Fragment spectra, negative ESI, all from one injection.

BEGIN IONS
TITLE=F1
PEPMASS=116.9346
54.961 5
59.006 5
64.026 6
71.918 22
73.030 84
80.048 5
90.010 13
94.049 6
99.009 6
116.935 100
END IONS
No confident formula. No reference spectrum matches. The spectrum may be mixed. RT = 3404 s CE 37.

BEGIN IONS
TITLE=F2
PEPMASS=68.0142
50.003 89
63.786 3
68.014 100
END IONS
Ion formula probably C3H2NO-. Another ion of the same compound would help confirm this. RT = 3425 s CE 37.
Peak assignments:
50.003 C3N- (loss of H2O)
68.014 C3H2NO- (precursor)

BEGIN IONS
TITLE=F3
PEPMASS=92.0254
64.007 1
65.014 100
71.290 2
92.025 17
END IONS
C4H2N3-; most likely C4H3N3 as [M-H]-. No structure assigned. Class: Organonitrogen compounds. RT = 3390 s CE 37.
Peak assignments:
65.014 C3HN2- (loss of HCN)
92.025 C4H2N3- (precursor)
Chance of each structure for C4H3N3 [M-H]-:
2-(aminomethylidene)propanedinitrile, N#CC(C#N)=CN 0.47
2-aminobut-2-enedinitrile, N#CC=C(N)C#N 0.05
1H-pyrazole-4-carbonitrile, N#Cc1cn[nH]c1 0.04
not listed 0.44

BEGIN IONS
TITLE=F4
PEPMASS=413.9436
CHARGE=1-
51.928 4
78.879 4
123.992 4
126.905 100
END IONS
Reads as inorganic or metal-containing ion. RT = 3442 s CE 37.

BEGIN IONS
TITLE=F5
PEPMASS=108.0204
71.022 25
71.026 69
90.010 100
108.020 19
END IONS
C4H2N3O-; most likely C4H3N3O as [M-H]-. No structure assigned. RT = 3448 s CE 37.
Peak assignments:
90.010 C4N3- (loss of H2O)
108.020 C4H2N3O- (precursor)

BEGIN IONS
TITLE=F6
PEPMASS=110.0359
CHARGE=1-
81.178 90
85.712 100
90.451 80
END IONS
Ion formula probably C4H4N3O-. Another ion of the same compound would help confirm this. Much of the strong signal is not assigned to this ion. RT = 3481 s CE 37.

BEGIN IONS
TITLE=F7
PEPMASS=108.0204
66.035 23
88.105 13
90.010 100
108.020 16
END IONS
C4H2N3O-; most likely C4H3N3O as [M-H]-. No structure assigned. RT = 3398 s CE 37.
Peak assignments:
90.010 C4N3- (loss of H2O)
108.020 C4H2N3O- (precursor)

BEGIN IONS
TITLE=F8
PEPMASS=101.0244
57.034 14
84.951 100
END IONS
C4H5O3-; most likely C4H6O3 as [M-H]-. No structure assigned. The spectrum may be mixed. RT = 3395 s CE 37.

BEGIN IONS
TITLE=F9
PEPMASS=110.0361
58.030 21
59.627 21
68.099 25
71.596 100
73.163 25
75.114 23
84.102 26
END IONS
Ion formula probably C4H4N3O-. Much of the strong signal is not assigned to this ion. RT = 3431 s CE 37.

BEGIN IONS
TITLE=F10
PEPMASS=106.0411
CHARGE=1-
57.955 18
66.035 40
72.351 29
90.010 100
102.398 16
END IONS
Ion formula C5H4N3-; adduct and structure open. RT = 3423 s CE 37.
Peak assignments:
66.035 C4H4N- (loss of CN2)
90.010 C4N3- (loss of CH4)

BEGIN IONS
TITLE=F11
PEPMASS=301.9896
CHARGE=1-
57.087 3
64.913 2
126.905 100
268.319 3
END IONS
Reads as inorganic or metal-containing ion. RT = 3390 s CE 37.

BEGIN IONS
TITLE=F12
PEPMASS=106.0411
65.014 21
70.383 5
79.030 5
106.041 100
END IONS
Ion formula C5H4N3-; adduct and structure open. RT = 3468 s CE 37.
Peak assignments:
65.014 C3HN2- (loss of C2H3N)
79.030 C4H3N2- (loss of HCN)
106.041 C5H4N3- (precursor)

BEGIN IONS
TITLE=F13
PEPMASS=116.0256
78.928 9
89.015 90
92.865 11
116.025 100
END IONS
C6H2N3-; most likely C6H3N3 as [M-H]-. No structure assigned. The spectrum may be mixed. RT = 3431 s CE 37.

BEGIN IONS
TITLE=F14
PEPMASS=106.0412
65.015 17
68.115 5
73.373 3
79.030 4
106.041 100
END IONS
Ion formula C5H4N3-; adduct and structure open. RT = 3417 s CE 37.
Peak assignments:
65.015 C3HN2- (loss of C2H3N)
79.030 C4H3N2- (loss of HCN)
106.041 C5H4N3- (precursor)

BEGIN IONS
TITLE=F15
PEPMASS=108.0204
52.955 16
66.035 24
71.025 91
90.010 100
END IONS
Ion formula probably C4H2N3O-. Much of the strong signal is not assigned to this ion. RT = 3473 s CE 37.

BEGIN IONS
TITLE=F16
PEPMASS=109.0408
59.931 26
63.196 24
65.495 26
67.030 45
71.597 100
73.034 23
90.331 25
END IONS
C5H5N2O-; most likely C5H6N2O as [M-H]-. No structure assigned. Much of the strong signal is not assigned to this ion. RT = 3485 s CE 37.

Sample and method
Organism: Mus musculus
MS platform: Thermo Q Exactive Plus Orbitrap
Study design: Primary hepatocytes from GLS2 knockout and wild-type mice were compared after a glutamine-free period and 60 min of glutamine resupply. The aim was to find metabolite features altered by GLS2 loss and to test a retention time prediction model for identifying them.
Time: 60 min after glutamine
Treatment: 5 mM glutamine resupply after glutamine-free medium
Material: primary hepatocytes
Genotype: GLS2 knockout
Sample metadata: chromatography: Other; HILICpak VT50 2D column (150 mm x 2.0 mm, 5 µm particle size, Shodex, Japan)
Project: GLS2KO vs WT mouse hepatocytes
Repository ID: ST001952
